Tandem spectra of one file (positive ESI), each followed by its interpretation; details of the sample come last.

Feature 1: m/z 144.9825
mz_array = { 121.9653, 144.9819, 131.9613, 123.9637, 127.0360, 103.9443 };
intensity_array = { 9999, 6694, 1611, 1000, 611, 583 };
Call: Reads as inorganic or metal-containing ion. Retention 11.6 min.

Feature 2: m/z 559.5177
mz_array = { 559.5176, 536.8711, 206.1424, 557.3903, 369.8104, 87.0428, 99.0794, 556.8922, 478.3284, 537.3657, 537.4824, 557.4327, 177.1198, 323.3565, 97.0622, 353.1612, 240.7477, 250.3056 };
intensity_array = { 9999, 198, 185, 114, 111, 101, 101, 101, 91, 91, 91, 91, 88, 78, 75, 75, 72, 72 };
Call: Ion formula C34H68N2NaO2+; adduct and structure open. This ion alone may not settle the call. Retention 11.6 min.

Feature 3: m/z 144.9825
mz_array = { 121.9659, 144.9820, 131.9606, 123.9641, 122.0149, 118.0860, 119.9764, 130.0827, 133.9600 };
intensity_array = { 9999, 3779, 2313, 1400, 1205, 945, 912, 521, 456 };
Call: Reads as inorganic or metal-containing ion. Retention 11.6 min.

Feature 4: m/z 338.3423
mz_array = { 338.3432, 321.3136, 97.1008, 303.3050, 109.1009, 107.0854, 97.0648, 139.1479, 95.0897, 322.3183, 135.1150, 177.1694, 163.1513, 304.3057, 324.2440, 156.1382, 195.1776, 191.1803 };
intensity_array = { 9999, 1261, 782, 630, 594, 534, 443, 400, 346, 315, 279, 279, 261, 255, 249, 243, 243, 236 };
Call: Ion formula C22H44NO+; adduct and structure open. Retention 11.7 min.

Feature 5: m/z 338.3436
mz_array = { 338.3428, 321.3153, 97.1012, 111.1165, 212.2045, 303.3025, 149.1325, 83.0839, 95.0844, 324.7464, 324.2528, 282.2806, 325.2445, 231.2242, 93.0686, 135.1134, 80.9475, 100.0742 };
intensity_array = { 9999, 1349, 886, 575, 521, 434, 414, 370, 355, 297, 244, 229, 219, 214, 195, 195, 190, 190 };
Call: Likely the lipid FA 22:1 amide (C22H43NO, [M+H]+). Retention 11.8 min.

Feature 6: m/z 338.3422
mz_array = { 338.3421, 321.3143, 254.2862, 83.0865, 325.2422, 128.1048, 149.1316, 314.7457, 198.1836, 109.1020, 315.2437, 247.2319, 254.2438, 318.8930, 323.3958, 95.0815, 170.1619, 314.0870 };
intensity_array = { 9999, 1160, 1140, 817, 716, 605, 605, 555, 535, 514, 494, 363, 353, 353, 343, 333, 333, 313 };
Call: Best ion formula, uncertain: C22H44NO+. Retention 11.8 min.

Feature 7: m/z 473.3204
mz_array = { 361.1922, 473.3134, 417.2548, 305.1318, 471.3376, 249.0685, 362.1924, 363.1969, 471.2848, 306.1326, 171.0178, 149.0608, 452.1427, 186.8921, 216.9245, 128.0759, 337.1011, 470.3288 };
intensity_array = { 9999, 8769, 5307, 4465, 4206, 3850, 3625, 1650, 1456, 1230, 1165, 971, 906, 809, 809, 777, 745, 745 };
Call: Ranked ion formulas (unconfirmed): C24H51NaO3PS+ (score 0.08, explains 49%). Retention 11.8 min.

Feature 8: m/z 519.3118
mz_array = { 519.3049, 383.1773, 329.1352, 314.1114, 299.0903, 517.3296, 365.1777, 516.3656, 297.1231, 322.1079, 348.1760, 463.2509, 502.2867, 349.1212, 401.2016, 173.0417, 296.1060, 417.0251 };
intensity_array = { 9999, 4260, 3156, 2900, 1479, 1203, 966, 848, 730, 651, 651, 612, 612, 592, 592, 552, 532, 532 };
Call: Neutral losses: NH3 to 502.2867, C4H8 to 463.2509. Retention 11.9 min.

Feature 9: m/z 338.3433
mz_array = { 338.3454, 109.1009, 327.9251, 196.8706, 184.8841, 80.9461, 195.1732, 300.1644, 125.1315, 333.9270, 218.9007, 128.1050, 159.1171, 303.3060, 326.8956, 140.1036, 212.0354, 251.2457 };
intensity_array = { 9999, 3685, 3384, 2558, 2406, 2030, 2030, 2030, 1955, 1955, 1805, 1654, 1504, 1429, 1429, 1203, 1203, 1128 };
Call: Best ion formula, uncertain: C22H44NO+. This scan alone may not settle the call. Retention 11.9 min.

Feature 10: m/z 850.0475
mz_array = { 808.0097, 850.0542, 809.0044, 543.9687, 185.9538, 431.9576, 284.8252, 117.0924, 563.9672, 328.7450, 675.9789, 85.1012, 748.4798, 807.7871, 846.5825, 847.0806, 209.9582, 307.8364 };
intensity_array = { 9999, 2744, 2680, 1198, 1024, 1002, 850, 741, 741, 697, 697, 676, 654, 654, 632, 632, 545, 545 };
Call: By mass alone: 117.0924 C6H13O2+, 85.1012 C6H13+. Retention 12.0 min.

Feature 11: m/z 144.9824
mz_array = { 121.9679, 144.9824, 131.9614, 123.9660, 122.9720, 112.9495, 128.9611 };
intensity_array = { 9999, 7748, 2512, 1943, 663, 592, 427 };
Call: Reads as inorganic or metal-containing ion. Retention 12.1 min.

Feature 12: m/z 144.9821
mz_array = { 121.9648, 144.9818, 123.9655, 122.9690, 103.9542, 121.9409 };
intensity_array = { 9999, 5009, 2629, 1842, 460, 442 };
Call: Reads as inorganic or metal-containing ion. Retention 12.2 min.

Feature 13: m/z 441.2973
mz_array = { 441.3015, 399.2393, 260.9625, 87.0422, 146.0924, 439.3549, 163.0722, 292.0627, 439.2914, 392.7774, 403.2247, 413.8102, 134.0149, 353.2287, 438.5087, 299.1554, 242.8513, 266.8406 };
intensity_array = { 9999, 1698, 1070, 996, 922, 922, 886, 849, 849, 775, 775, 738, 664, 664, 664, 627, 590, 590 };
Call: Ion formula C26H42NaO4+; adduct and structure open. This ion alone may not settle the call. Retention 12.2 min.

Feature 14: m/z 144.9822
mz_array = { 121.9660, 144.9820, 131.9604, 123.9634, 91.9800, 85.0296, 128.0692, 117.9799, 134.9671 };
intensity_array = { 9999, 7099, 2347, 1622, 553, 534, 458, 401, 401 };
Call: Reads as inorganic or metal-containing ion. Retention 12.3 min.

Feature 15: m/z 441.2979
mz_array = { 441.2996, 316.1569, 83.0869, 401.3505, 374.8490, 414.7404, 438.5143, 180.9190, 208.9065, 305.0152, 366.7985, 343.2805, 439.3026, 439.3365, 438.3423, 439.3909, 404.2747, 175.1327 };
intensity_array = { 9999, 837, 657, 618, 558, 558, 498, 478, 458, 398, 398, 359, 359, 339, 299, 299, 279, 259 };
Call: Ion formula C26H42NaO4+; adduct and structure open. This ion alone may not settle the call. Retention 12.3 min.

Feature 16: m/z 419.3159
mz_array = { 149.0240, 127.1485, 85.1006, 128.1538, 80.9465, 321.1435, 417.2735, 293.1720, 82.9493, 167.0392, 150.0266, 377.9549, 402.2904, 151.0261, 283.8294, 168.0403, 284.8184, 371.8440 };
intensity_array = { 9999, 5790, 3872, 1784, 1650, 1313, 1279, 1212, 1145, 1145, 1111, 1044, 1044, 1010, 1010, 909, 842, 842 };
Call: Likely formula C26H42O4 ([M+H]+, ion C26H43O4+). This scan alone may not settle the call. Retention 12.3 min.
Peak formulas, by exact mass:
- 85.1006 C6H13+
- 127.1485 C9H19+
- 149.0240 C8H5O3+

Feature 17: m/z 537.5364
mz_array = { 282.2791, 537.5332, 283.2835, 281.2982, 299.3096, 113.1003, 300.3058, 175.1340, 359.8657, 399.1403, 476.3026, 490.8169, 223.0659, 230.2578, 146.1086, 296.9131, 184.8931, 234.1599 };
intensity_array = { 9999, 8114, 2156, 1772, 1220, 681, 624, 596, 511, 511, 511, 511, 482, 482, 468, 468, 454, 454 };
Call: Best ion formula, uncertain: C34H69N2O2+. Retention 12.3 min.
Peak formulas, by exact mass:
- 281.2982 C18H37N2+
- 282.2791 C18H36NO+
- 537.5332 C34H69N2O2+ (precursor)
Chance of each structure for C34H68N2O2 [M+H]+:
- N-[2-(hexadecanoylamino)ethyl]hexadecanamide, CCCCCCCCCCCCCCCC(=O)NCCNC(=O)CCCCCCCCCCCCCCC: 0.38
- not listed: 0.62

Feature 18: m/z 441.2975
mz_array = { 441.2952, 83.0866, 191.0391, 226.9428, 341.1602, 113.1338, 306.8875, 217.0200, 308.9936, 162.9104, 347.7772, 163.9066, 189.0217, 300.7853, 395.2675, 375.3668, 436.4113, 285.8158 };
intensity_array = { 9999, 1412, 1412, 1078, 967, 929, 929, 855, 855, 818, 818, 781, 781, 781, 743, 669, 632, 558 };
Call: Ion formula C26H42NaO4+; adduct and structure open. This ion alone may not settle the call. Retention 12.3 min.

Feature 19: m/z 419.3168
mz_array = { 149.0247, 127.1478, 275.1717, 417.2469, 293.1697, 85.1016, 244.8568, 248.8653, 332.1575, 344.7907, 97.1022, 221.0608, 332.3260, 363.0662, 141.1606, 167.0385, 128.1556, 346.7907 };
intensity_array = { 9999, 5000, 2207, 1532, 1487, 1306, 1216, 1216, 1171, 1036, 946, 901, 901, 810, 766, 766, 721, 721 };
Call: Likely formula C26H42O4 ([M+H]+, ion C26H43O4+). This scan alone may not settle the call. Retention 12.3 min.
Peak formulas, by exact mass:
- 85.1016 C6H13+
- 97.1022 C7H13+
- 127.1478 C9H19+
- 149.0247 C8H5O3+

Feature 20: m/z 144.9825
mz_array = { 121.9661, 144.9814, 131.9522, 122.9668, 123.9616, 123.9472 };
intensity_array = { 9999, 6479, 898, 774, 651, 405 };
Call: Reads as inorganic or metal-containing ion. Retention 12.3 min.

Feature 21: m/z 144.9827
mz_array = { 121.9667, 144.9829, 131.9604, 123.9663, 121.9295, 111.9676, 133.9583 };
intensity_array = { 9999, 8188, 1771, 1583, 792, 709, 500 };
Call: Reads as inorganic or metal-containing ion. Retention 12.3 min.

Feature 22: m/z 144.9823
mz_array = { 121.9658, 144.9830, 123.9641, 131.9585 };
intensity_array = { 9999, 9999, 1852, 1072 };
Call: Reads as inorganic or metal-containing ion. Retention 12.3 min.

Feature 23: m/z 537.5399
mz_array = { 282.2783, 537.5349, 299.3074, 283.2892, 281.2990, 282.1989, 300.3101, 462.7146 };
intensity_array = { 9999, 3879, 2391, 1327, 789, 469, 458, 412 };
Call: [M+H]+ of C34H68N2O2; a weak lead is N-[2-(hexadecanoylamino)ethyl]hexadecanamide, CCCCCCCCCCCCCCCC(=O)NCCNC(=O)CCCCCCCCCCCCCCC or something close to it. This scan alone may not settle the call. Retention 12.4 min.
Peak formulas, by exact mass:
- 282.2783 C18H36NO+
- 299.3074 C18H39N2O+
- 537.5349 C34H69N2O2+ (precursor)
Chance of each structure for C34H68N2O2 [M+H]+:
- N-[2-(hexadecanoylamino)ethyl]hexadecanamide, CCCCCCCCCCCCCCCC(=O)NCCNC(=O)CCCCCCCCCCCCCCC: 0.55
- not listed: 0.45

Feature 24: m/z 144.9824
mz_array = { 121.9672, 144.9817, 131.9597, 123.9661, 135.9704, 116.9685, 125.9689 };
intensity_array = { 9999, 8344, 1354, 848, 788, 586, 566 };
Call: Reads as inorganic or metal-containing ion. Retention 12.4 min.

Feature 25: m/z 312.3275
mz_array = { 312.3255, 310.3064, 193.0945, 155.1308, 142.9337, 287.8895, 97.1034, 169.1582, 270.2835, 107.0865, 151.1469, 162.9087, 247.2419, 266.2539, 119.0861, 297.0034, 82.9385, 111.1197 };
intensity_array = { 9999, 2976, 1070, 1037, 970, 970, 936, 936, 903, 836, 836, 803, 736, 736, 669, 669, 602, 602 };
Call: Best ion formula, uncertain: C20H42NO+. This scan alone may not settle the call. Retention 12.4 min.

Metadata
Organism or sample type: Mus musculus
Mass spectrometer: maXis
Material: liver
Study: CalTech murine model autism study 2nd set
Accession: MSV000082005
